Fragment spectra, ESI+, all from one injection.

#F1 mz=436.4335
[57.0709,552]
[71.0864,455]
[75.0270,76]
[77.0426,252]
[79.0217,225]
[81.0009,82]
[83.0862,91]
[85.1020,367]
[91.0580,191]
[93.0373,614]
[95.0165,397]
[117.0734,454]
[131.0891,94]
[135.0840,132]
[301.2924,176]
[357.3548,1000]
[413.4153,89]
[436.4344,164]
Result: Fragments with one fitting formula: 85.1020 C6H13+, 83.0862 C6H11+. Retention 38.5 min.

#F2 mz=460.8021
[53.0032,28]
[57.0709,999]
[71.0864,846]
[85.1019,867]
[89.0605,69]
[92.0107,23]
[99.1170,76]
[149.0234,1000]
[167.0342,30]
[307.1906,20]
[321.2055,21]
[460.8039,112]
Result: Fragments with one fitting formula: 99.1170 C7H15+, 89.0605 C4H9O2+, 85.1019 C6H13+. Retention 42.1 min.

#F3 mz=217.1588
[55.0553,46] [C4H7+ (C11H14O lost)]
[69.0707,31]
[83.0863,21]
[91.0549,179] [C7H7+ benzyl/tropylium]
[95.0861,34]
[105.0339,31]
[105.0704,30]
[117.0702,96] [C9H9+ (C6H12O lost)]
[119.0858,22]
[128.0623,34]
[129.0701,1000] [C10H9+ (C5H12O lost)]
[131.0856,55] [C10H11+ (C5H10O lost)]
[133.0649,27]
[143.0857,99] [C11H11+ (C4H10O lost)]
[147.0805,228] [C10H11O+ (piece *CC(C=O)=Cc1ccccc1)]
[157.1013,25]
[217.1588,160] [C15H21O+ precursor]
Result: Likely alpha-hexylcinnamaldehyde, CCCCCCC(C=O)=Cc1ccccc1 (C15H20O, [M+H]+). Class: Cinnamaldehydes. Retention 37.8 min.
Possible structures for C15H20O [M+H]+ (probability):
alpha-hexylcinnamaldehyde, CCCCCCC(C=O)=Cc1ccccc1: 0.78
not listed: 0.22

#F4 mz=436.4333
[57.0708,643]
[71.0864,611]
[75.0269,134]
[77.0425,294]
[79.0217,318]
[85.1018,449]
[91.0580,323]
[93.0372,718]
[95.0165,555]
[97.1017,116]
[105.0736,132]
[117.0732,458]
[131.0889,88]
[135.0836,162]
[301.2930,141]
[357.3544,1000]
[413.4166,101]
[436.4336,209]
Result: Fragments with one fitting formula: 97.1017 C7H13+, 85.1018 C6H13+, 71.0864 C5H11+. Retention 41.3 min.

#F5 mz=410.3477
[53.0844,50]
[57.0707,317] [C4H9+]
[71.0863,257] [C5H11+]
[85.1019,297] [C6H13+]
[89.0603,1000]
[133.0859,310]
[239.1487,130]
[262.0591,80]
[270.0663,68]
[393.3208,800]
Result: Tentatively 2-[2-[2-[2-(2-undecoxyethoxy)ethoxy]ethoxy]ethoxy]ethanol, CCCCCCCCCCCOCCOCCOCCOCCOCCO or a related isomer (C21H44O6, [M+NH4]+). Class: Organooxygen compounds. Retention 36.2 min.
Possible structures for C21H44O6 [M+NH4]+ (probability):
2-[2-[2-[2-(2-undecoxyethoxy)ethoxy]ethoxy]ethoxy]ethanol, CCCCCCCCCCCOCCOCCOCCOCCOCCO: 0.57
CC(C)CCCCCCCCOCCOCCOCCOCCOCCO: 0.06
CCCCCCCC(C)CCOCCOCCOCCOCCOCCO: 0.05
CCC(C)CCCCCCCOCCOCCOCCOCCOCCO: 0.05
not listed: 0.27

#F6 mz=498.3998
[57.0708,344] [C4H9+]
[58.9184,46]
[67.0251,43]
[71.0863,281] [C5H11+]
[73.0654,105] [C4H9O+]
[85.1019,241] [C6H13+]
[89.0604,1000] [C4H9O2+]
[92.0114,76]
[133.0860,323] [C6H13O3+]
[137.0348,50]
[138.1756,51]
[177.1117,78]
[267.8370,59]
[287.2576,69]
[481.3737,442]
[498.3990,141] [C25H56NO8+ precursor]
Result: Tentatively CCCCCCCCCCCOCCOCCOCCOCCOCCOCCOCCO or a related isomer (C25H52O8, [M+NH4]+). Class: Organooxygen compounds. Retention 36.0 min.
Possible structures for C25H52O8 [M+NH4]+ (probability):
CCCCCCCCCCCOCCOCCOCCOCCOCCOCCOCCO: 0.51
not listed: 0.49

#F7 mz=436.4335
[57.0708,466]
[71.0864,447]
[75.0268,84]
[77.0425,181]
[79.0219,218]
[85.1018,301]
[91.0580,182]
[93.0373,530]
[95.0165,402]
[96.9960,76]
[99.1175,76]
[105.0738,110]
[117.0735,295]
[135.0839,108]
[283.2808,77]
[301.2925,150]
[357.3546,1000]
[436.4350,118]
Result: Fragments with one fitting formula: 99.1175 C7H15+, 85.1018 C6H13+, 71.0864 C5H11+. Retention 37.9 min.

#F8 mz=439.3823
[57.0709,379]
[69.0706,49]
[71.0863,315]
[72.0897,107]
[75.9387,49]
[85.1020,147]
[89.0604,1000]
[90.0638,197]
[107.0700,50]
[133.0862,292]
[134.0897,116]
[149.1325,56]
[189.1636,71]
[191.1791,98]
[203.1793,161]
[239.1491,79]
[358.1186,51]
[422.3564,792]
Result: Likely formula C23H48O6 ([M+NH4]+, ion C23H52NO6+). Class: Organooxygen compounds. What was isolated is the M+1 isotope of that ion. Retention 41.2 min.

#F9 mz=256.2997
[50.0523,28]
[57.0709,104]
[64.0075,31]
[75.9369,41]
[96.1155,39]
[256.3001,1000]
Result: Ion formula C17H38N+; adduct and structure open. Retention 36.0 min.

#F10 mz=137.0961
[50.9854,253]
[75.9364,512]
[81.0706,965] [C6H9+ (C3H4O lost)]
[95.0862,1000] [C7H11+ (C2H2O lost)]
[122.0842,414]
Result: Likely formula C9H12O ([M+H]+, ion C9H13O+). Retention 37.9 min.
Possible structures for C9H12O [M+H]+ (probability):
4-Isopropylphenol, CC(C)c1ccc(O)cc1: 0.30
3-oxatetracyclo[3.3.2.02,4.06,8]decane, C1C2C1C1CCC2C2OC12: 0.10
spiro[3.5]non-7-en-3-one, O=C1CCC12CC=CCC2: 0.09
not listed: 0.51

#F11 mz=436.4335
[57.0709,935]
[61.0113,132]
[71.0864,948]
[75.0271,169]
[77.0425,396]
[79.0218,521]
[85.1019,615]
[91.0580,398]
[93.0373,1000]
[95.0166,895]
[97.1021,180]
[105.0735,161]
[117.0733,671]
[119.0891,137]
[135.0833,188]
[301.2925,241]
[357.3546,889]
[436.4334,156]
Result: Fragments with one fitting formula: 97.1021 C7H13+, 85.1019 C6H13+. Retention 39.8 min.

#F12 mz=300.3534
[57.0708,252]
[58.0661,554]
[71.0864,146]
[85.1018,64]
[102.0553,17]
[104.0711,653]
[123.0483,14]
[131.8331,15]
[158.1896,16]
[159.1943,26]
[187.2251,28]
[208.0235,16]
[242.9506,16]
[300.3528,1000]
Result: Fragments with one fitting formula: 85.1018 C6H13+. Retention 36.1 min.

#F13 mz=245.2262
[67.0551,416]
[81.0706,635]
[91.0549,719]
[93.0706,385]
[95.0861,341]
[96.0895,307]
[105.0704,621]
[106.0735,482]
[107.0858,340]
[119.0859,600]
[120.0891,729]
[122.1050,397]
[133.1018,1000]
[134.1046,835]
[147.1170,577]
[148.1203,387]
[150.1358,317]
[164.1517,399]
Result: Ion formula C18H29+; adduct and structure open. Some main peaks are unassigned, so the spectrum may be mixed. Retention 38.1 min.

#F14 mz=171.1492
[55.0552,73] [C4H7+ (C5H12N2O lost)]
[69.0708,134] [C5H9+ (C4H10N2O lost)]
[72.0452,349] [C3H6NO+ (C6H13N lost)]
[75.9386,45]
[83.0863,128] [C6H11+ (C3H8N2O lost)]
[89.0716,517] [C3H9N2O+ (C6H10 lost)]
[97.0656,52] [C6H9O+ (C3H10N2 lost)]
[135.1171,115]
[153.1283,56]
[171.1494,1000] [C9H19N2O+ precursor]
Result: Tentatively 3-Cyclohexyl-1,1-dimethylurea, CN(C)C(=O)NC1CCCCC1 (C9H18N2O, [M+H]+). Retention 40.8 min.
Possible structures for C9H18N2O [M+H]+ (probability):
3-Cyclohexyl-1,1-dimethylurea, CN(C)C(=O)NC1CCCCC1: 0.60
not listed: 0.40

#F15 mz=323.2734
[58.0387,54]
[81.0707,122] [C6H9+]
[107.0857,89] [C8H11+]
[109.1019,85] [C8H13+]
[133.1012,78] [C10H13+ (C14H22 lost)]
[135.1167,104] [C10H15+ (C14H20 lost)]
[145.1017,102] [C11H13+ (C13H22 lost)]
[159.1169,96] [C12H15+ (C12H20 lost)]
[161.1324,151] [C12H17+ (C12H18 lost)]
[170.9043,67]
[175.9202,66]
[187.1484,161] [C14H19+ (C10H16 lost)]
[199.1483,76] [C15H19+ (C9H16 lost)]
[209.7778,72]
[213.1642,219] [C16H21+ (C8H14 lost)]
[227.1790,68]
[229.1952,97] [C17H25+ (C7H10 lost)]
[323.2740,1000] [C24H35+ precursor]
Result: Ion formula probably C24H35+. Retention 36.2 min.

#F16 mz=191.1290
[55.0553,165] [C4H7+ (C6H8N4 lost)]
[56.9657,321]
[57.0709,285] [C4H9+ (C6H6N4 lost)]
[67.0553,241] [C5H7+ (C5H8N4 lost)]
[69.0707,132] [C5H9+ (C5H6N4 lost)]
[71.0865,148] [C5H11+ (C5H4N4 lost)]
[79.0552,228] [C6H7+ (C4H8N4 lost)]
[81.0707,332] [C6H9+ (C4H6N4 lost)]
[92.0093,124]
[93.0706,619] [C7H9+ (C3H6N4 lost)]
[95.0618,95]
[95.0806,95]
[95.0863,383] [C7H11+ (C3H4N4 lost)]
[107.0863,491] [C8H11+ (C2H4N4 lost)]
[109.1017,387] [C8H13+ (C2H2N4 lost)]
[121.1014,1000]
[135.1170,809]
[149.1327,397]
Result: Ion formula probably C10H15N4+. Retention 36.7 min.

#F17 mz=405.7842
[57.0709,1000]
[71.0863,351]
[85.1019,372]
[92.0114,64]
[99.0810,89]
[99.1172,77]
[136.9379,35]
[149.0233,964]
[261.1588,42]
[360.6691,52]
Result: Fragments with one fitting formula: 99.1172 C7H15+, 99.0810 C6H11O+, 85.1019 C6H13+, 71.0863 C5H11+. Retention 42.4 min.

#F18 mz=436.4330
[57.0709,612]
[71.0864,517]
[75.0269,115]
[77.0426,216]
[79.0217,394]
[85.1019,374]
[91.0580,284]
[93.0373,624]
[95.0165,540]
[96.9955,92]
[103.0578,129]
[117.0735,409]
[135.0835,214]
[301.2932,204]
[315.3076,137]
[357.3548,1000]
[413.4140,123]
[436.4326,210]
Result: Fragments with one fitting formula: 85.1019 C6H13+. Retention 39.1 min.

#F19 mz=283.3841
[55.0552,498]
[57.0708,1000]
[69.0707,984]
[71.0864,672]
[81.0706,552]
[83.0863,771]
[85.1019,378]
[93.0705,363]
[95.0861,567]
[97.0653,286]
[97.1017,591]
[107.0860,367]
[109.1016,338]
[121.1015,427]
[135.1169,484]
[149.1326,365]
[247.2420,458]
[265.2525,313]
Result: Fragments with one fitting formula: 83.0863 C6H11+, 81.0706 C6H9+, 71.0864 C5H11+. Retention 36.7 min.

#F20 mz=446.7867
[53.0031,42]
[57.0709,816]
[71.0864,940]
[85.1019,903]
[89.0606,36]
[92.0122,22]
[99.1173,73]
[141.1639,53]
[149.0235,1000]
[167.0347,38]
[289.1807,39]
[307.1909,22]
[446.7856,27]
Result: Fragments with one fitting formula: 149.0235 C8H5O3+, 141.1639 C10H21+, 99.1173 C7H15+, 85.1019 C6H13+. Commonly read as 149.0235 (phthalate), though other structures fit. Retention 37.5 min.

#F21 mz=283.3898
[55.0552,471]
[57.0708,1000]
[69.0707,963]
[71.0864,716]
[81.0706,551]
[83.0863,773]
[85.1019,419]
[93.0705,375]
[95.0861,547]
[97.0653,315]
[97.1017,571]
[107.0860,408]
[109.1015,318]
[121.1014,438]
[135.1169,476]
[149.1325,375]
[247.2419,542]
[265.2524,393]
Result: Fragments with one fitting formula: 83.0863 C6H11+, 81.0706 C6H9+, 71.0864 C5H11+. Retention 36.7 min.

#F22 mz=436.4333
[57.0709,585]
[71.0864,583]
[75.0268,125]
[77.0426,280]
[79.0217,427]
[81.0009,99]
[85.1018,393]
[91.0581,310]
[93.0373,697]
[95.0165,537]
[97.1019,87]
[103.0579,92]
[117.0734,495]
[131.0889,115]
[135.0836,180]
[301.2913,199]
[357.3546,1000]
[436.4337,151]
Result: Fragments with one fitting formula: 97.1019 C7H13+, 85.1018 C6H13+. Retention 40.9 min.

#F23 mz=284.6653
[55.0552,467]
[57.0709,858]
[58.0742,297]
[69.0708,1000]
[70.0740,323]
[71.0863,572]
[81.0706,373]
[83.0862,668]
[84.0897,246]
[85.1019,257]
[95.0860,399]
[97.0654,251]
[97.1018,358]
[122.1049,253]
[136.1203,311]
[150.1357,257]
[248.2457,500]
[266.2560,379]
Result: Fragments with one fitting formula: 83.0862 C6H11+, 81.0706 C6H9+, 71.0863 C5H11+. Retention 36.9 min.

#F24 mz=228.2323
[57.0708,189] [C4H9+ (C10H21NO lost)]
[71.0865,102] [C5H11+ (C9H19NO lost)]
[116.1078,57] [C6H14NO+ (C8H16 lost)]
[228.2322,1000] [C14H30NO+ precursor]
Result: Likely formula C14H29NO ([M+H]+, ion C14H30NO+). Retention 38.4 min.
Possible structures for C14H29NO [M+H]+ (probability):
Tetradecanamide, CCCCCCCCCCCCCC(N)=O: 0.38
NN-Dimethyllauramide, CCCCCCCCCCCC(=O)N(C)C: 0.07
2-ethyl-N-octan-2-ylbutanamide, CCCCCCC(C)NC(=O)C(CC)CC: 0.03
not listed: 0.52

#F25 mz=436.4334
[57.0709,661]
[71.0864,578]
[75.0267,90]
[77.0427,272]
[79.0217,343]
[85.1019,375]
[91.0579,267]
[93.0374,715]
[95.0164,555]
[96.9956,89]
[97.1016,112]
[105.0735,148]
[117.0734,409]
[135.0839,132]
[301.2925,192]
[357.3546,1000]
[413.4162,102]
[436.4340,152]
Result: Fragments with one fitting formula: 97.1016 C7H13+, 85.1019 C6H13+. Retention 37.3 min.

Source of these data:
Instrument: Q Exactive
Sample: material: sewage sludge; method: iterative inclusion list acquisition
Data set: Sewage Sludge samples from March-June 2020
